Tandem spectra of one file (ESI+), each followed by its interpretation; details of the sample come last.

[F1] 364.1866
[70.0651,1000] <C4H8N+>,
[74.0600,76] <C3H8NO+>,
[86.0964,51] <C5H12N+>,
[120.0806,129],
[122.9014,25],
[152.0563,31],
[166.0869,33],
[171.1128,113] <C8H15N2O2+>,
[199.1074,133] <C9H15N2O3+>,
[217.1170,47],
[241.1577,28],
[245.1290,34],
[283.7809,32],
[322.7951,29],
[351.7419,36],
[364.1860,146] <C18H26N3O5+ precursor>
-> Likely Pro-Thr-Phe, CC(O)C(NC(=O)C1CCCN1)C(=O)NC(Cc1ccccc1)C(=O)O or a close isomer (C18H25N3O5, [M+H]+). Estimated probability 0.72. Retention 218 s.
Structure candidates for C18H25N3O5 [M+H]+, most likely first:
Pro-Thr-Phe, CC(O)C(NC(=O)C1CCCN1)C(=O)NC(Cc1ccccc1)C(=O)O: 0.72
none of these: 0.28

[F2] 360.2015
[57.0336,53] <C3H5O+>,
[60.0809,107] <C3H10N+>,
[67.0542,136] <C5H7+>,
[70.0651,46] <C4H8N+>,
[81.0696,40],
[85.0283,433] <C4H5O2+>,
[86.0965,64] <C5H12N+>,
[103.0389,25],
[107.0854,30],
[109.1011,1000] <C8H13+>,
[137.0963,73] <C9H13O+>,
[144.1017,44] <C7H14NO2+>,
[155.1063,94] <C9H15O2+>,
[173.1174,36],
[213.1236,30],
[257.1373,24],
[316.2112,748] <C16H30NO5+>,
[360.2005,51] <C17H30NO7+ precursor>
-> Tentatively the lipid CAR 10:2;O3 (C17H29NO7, [M+H]+). Estimated probability 0.57. Retention 220 s.

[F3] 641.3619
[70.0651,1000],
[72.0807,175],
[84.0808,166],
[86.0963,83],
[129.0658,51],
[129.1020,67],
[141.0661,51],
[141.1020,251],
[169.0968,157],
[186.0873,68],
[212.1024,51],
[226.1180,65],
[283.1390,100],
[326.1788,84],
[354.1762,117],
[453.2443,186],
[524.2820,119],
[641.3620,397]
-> By mass alone: 169.0968 C8H13N2O2+, 141.1020 C7H13N2O+, 141.0661 C6H9N2O2+, 129.0658 C5H9N2O2+, 86.0963 C5H12N+, 84.0808 C5H10N+, 72.0807 C4H10N+, 70.0651 C4H8N+. Possible markers: 84.0808 (lysine or pipecolate immonium), 70.0651 (proline immonium). Retention 221 s.

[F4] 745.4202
[69.0700,40] <C5H9+>,
[70.0651,604] <C4H8N+>,
[72.0808,85] <C4H10N+>,
[74.0599,41] <C3H8NO+>,
[84.0443,63] <C4H6NO+>,
[84.0807,60] <C5H10N+>,
[86.0963,1000] <C5H12N+>,
[112.0869,143] <C5H10N3+>,
[113.0705,33],
[115.0866,125] <C5H11N2O+>,
[129.1018,43],
[130.0497,45] <C5H8NO3+>,
[147.0762,34],
[197.1284,34],
[211.1551,60] <C10H19N4O+>,
[225.1230,48] <C11H17N2O3+>,
[253.1649,160],
[745.4183,709] <C31H57N10O11+ precursor>
-> Best ion formula, uncertain: C31H57N10O11+. Estimated probability 0.57. Retention 222 s.

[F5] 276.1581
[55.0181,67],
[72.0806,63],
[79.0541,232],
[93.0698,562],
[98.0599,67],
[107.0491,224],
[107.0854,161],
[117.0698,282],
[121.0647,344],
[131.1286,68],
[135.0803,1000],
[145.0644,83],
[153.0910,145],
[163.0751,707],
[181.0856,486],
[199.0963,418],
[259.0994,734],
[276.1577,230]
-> By mass alone: 135.0803 C9H11O+, 131.1286 C5H15N4+, 121.0647 C8H9O+, 117.0698 C9H9+, 107.0854 C8H11+, 107.0491 C7H7O+, 98.0599 C5H8NO+, 93.0698 C7H9+, 79.0541 C6H7+, 72.0806 C4H10N+, 55.0181 C3H3O+. Retention 222 s.

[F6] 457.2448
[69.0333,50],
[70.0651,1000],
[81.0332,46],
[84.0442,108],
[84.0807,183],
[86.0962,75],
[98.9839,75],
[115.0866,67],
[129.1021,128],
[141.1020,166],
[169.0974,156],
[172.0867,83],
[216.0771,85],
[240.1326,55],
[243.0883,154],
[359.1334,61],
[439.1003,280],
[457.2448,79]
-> By mass alone: 172.0867 C10H10N3+, 169.0974 C8H13N2O2+, 141.1020 C7H13N2O+, 115.0866 C5H11N2O+, 86.0962 C5H12N+, 84.0807 C5H10N+, 84.0442 C4H6NO+, 70.0651 C4H8N+, 69.0333 C4H5O+. Possible markers: 84.0807 (lysine or pipecolate immonium), 70.0651 (proline immonium). Retention 222 s.

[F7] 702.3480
[56.0498,88] <C3H6N+>,
[70.0651,1000] <C4H8N+>,
[72.0807,206] <C4H10N+>,
[84.0807,701] <C5H10N+>,
[86.0966,87] <C5H12N+>,
[98.0601,56] <C5H8NO+>,
[102.0554,56] <C4H8NO2+>,
[104.0528,58] <C4H10NS+>,
[110.0713,55] <C5H8N3+>,
[129.1021,570],
[141.1025,148] <C7H13N2O+>,
[169.0969,253] <C8H13N2O2+>,
[268.1668,58],
[349.9980,42],
[401.2031,105] <C17H29N4O7+>,
[529.2951,49],
[569.3124,65] <C26H45N6O6S+>,
[702.3489,265] <C30H52N7O10S+ precursor>
-> C30H52N7O10S+; most likely C30H51N7O10S as [M+H]+. No structure assigned. Estimated probability 0.88. Retention 222 s.

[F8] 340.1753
[60.0809,66] <C3H10N+>,
[70.0651,51] <C4H8N+>,
[79.0542,48] <C6H7+>,
[84.0805,55] <C5H10N+>,
[85.0283,1000] <C4H5O2+>,
[95.0131,26],
[105.0698,206] <C8H9+>,
[119.0492,40] <C8H7O+>,
[133.0648,192] <C9H9O+>,
[141.0182,34],
[151.0751,35],
[161.0594,101] <C10H9O2+>,
[164.0704,253] <C9H10NO2+>,
[235.0963,36],
[241.9805,26],
[263.0909,28],
[292.3035,28],
[340.1747,558] <C17H26NO6+ precursor>
-> Tentatively the lipid CAR 10:4;O2 (C17H25NO6, [M+H]+). Estimated probability 0.52. Retention 227 s.

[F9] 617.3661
[60.0445,48] <C2H6NO+>,
[70.0651,1000] <C4H8N+>,
[72.0807,48] <C4H10N+>,
[84.0443,88] <C4H6NO+>,
[84.0806,111] <C5H10N+>,
[86.0963,399] <C5H12N+>,
[98.0599,155] <C5H8NO+>,
[112.0866,40],
[115.0867,44] <C5H11N2O+>,
[116.0704,46] <C5H10NO2+>,
[126.0549,104] <C6H8NO2+>,
[129.1022,81],
[157.0961,40],
[183.1492,50] <C10H19N2O+>,
[213.1235,165] <C10H17N2O3+>,
[310.1763,55] <C15H24N3O4+>,
[407.2293,182] <C20H31N4O5+>,
[617.3627,288] <C31H49N6O7+ precursor>
-> C31H49N6O7+; most likely C31H48N6O7 as [M+H]+. No structure assigned. Estimated probability 0.77. Retention 227 s.
Structure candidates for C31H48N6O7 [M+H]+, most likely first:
CC(C)CC(N)C(=O)N1CCCC1C(=O)N1CCCC1C(=O)N1CCCC1C(=O)N1CCCC1C(=O)N1CCCC1C(=O)O: 0.16
CCC(C)C(N)C(=O)N1CCCC1C(=O)N1CCCC1C(=O)N1CCCC1C(=O)N1CCCC1C(=O)N1CCCC1C(=O)O (in silico): 0.09
CCC(C)C(N)C(=O)N1CCCC1C(=O)N1CCCC1C(=O)NC(CCCCN)C(=O)NC(Cc1ccc(O)cc1)C(=O)O: 0.04
none of these: 0.71

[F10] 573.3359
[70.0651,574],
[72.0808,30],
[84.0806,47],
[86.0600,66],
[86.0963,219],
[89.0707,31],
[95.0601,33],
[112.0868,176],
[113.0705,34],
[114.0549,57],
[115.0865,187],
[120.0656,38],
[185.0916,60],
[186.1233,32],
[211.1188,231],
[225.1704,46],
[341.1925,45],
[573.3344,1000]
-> By mass alone: 115.0865 C5H11N2O+, 114.0549 C5H8NO2+, 113.0705 C5H9N2O+, 112.0868 C5H10N3+, 95.0601 C5H7N2+, 89.0707 C3H9N2O+, 86.0963 C5H12N+, 86.0600 C4H8NO+, 84.0806 C5H10N+, 72.0808 C4H10N+, 70.0651 C4H8N+. Possible markers: 86.0963 (leucine or isoleucine immonium), 70.0651 (proline immonium). Retention 228 s.

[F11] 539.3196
[70.0651,1000] <C4H8N+>,
[72.0809,99] <C4H10N+>,
[82.9060,42],
[86.0963,89] <C5H12N+>,
[89.9692,36],
[127.0868,186] <C6H11N2O+>,
[130.8911,39],
[136.0763,36],
[155.0813,363] <C7H11N2O2+>,
[183.1491,183] <C10H19N2O+>,
[211.1433,48] <C11H19N2O2+>,
[252.1331,54],
[337.2220,83],
[340.4009,43],
[365.2184,49] <C18H29N4O4+>,
[385.2422,72],
[464.2863,134] <C23H38N5O5+>,
[539.3167,422] <C25H43N6O7+ precursor>
-> Best ion formula, uncertain: C25H43N6O7+. Estimated probability 0.62. Retention 229 s.

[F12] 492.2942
[70.0651,595] <C4H8N+>,
[72.0806,97] <C4H10N+>,
[74.0599,75] <C3H8NO+>,
[75.0551,60] <C2H7N2O+>,
[84.0807,69] <C5H10N+>,
[86.0963,446] <C5H12N+>,
[112.0866,105] <C5H10N3+>,
[115.0866,142] <C5H11N2O+>,
[120.0809,71],
[127.0863,72] <C6H11N2O+>,
[129.1022,71],
[138.0554,69] <C7H8NO2+>,
[140.0818,154] <C6H10N3O+>,
[155.0816,88] <C7H11N2O2+>,
[197.1034,266] <C8H13N4O2+>,
[214.1303,101] <C8H16N5O2+>,
[232.1403,90] <C8H18N5O3+>,
[492.2928,1000] <C23H38N7O5+ precursor>
-> C23H38N7O5+; most likely C23H37N7O5 as [M+H]+. No structure assigned. Likely class: Polypeptides. Estimated probability 0.80. Retention 229 s.

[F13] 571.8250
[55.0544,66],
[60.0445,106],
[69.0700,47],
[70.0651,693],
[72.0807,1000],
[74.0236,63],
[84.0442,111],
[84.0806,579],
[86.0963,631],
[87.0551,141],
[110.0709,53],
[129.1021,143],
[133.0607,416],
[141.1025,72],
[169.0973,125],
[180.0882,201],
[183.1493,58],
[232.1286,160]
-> By mass alone: 169.0973 C8H13N2O2+, 141.1025 C7H13N2O+, 110.0709 C5H8N3+, 87.0551 C3H7N2O+, 86.0963 C5H12N+, 84.0806 C5H10N+, 84.0442 C4H6NO+, 74.0236 C2H4NO2+, 72.0807 C4H10N+, 70.0651 C4H8N+, 60.0445 C2H6NO+, 55.0544 C4H7+. Possible markers: 86.0963 (leucine or isoleucine immonium), 84.0806 (lysine or pipecolate immonium), 70.0651 (proline immonium). Retention 230 s.

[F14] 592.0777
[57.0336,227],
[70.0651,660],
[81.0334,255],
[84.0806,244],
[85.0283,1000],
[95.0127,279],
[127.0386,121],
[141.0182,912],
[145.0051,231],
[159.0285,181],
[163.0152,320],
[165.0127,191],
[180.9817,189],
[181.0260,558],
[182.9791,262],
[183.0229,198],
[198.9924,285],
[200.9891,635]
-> By mass alone: 141.0182 C6H5O4+, 95.0127 C5H3O2+, 85.0283 C4H5O2+, 84.0806 C5H10N+, 81.0334 C5H5O+, 70.0651 C4H8N+, 57.0336 C3H5O+. Possible markers: 84.0806 (lysine or pipecolate immonium), 70.0651 (proline immonium). Retention 231 s.

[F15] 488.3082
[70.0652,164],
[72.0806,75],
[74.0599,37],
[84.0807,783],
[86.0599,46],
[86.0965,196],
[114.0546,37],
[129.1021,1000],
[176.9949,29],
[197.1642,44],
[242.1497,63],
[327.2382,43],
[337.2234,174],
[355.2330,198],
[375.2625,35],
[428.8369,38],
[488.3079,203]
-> By mass alone: 86.0965 C5H12N+, 84.0807 C5H10N+, 72.0806 C4H10N+, 70.0652 C4H8N+. Possible markers: 86.0965 (leucine or isoleucine immonium), 84.0807 (lysine or pipecolate immonium), 70.0652 (proline immonium). Retention 231 s.

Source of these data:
Organism: Mus musculus
Acquired on: Q Exactive
Preparation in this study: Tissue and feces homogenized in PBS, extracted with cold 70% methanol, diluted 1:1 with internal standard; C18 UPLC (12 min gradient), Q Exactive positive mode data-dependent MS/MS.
Extract: 70% methanol
Material: liver
Project: BAAT knockout mouse metabolome
Tags: Mouse, bile acid, BAAT
